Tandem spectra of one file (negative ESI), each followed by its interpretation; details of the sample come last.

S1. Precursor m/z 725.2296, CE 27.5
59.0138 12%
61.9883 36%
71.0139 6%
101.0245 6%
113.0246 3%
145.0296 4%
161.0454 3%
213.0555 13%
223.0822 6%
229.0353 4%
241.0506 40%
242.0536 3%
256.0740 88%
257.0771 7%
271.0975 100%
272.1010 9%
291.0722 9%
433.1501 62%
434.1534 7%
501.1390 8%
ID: Best ion formula, uncertain: C33H41O18-. Confidence 0.87.
Peak assignments: 59.0138 = C2H3O2- | 71.0139 = C3H3O2- | 101.0245 = C4H5O3- | 145.0296 = C9H5O2- | 213.0555 = C13H9O3- | 223.0822 = C8H15O7- | 241.0506 = C14H9O4- | 256.0740 = C15H12O4-• | 271.0975 = C16H15O4- | 291.0722 = C11H15O9-

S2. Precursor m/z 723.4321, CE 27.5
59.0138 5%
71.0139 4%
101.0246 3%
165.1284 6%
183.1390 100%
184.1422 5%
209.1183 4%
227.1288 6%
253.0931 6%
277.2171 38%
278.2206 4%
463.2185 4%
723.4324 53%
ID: Best ion formula, uncertain: C39H63O12-. Confidence 0.50.
Peak assignments: 59.0138 = C2H3O2- | 165.1284 = C11H17O- | 183.1390 = C11H19O2- | 209.1183 = C12H17O3- | 227.1288 = C12H19O4- | 253.0931 = C9H17O8- | 277.2171 = C18H29O2- | 463.2185 = C21H35O11- | 723.4324 = C39H63O12- precursor

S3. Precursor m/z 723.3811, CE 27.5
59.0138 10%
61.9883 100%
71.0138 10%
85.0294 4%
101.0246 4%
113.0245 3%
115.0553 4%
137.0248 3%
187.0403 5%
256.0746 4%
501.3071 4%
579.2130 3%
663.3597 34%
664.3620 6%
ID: Precursor loses C2H4O2 to 663.3597. Small ions: 71.0138 C3H3O2-, 59.0138 C2H3O2-.

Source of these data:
Species named by the depositors: Arundina graminifolia
Mass spectrometer: Q Exactive
Study: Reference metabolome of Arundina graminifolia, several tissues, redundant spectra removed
